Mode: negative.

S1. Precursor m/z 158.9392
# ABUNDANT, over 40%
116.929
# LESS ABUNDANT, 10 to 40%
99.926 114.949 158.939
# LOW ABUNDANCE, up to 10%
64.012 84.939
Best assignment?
Reads as metal adduct ion. (p = 0.82). Retention 11.4 min. CE 77.

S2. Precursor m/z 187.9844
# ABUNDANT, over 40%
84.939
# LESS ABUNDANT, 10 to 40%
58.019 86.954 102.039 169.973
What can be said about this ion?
Reads as inorganic or metal-containing ion. (p = 0.80). Retention 11.4 min. CE 77.

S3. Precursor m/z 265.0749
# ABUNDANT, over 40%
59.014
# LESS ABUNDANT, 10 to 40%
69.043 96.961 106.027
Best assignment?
Best ion formula, uncertain: C10H17O6S-. This scan alone may not settle the call. (p = 0.82). Retention 11.5 min. CE 77.

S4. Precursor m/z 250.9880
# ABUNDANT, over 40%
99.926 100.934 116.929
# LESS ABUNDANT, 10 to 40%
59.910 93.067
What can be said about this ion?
Reads as inorganic or metal-containing ion. (p = 0.80). Retention 11.4 min. CE 77.

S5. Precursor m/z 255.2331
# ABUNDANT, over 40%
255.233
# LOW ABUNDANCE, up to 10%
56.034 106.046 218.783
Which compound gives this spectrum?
Composition C16H31O2-; not identified further. Retention 11.4 min. CE 77.

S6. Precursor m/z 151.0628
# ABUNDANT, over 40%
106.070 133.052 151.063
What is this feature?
Neutral losses: H2O to 133.052. Best ion formula, uncertain: C6H7N4O-. This scan alone may not settle the call. Much of the strong signal is not assigned to this ion. Retention 11.4 min. CE 77.

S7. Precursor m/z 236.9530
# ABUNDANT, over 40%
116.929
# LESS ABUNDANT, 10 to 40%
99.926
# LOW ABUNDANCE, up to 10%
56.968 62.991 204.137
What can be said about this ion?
Reads as inorganic or metal-containing ion. This scan alone may not settle the call. (p = 0.78). Retention 11.4 min. CE 77.

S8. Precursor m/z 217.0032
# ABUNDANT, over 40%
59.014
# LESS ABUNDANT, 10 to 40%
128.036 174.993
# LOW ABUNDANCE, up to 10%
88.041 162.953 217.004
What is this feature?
Neutral losses: C2H2O to 174.993. Tentative formulas, best first: C4H11O6P2- (66% of fragment height). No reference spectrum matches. Retention 11.4 min. CE 77.

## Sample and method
Acquired on: Thermo Orbitrap Exploris 240
Sample: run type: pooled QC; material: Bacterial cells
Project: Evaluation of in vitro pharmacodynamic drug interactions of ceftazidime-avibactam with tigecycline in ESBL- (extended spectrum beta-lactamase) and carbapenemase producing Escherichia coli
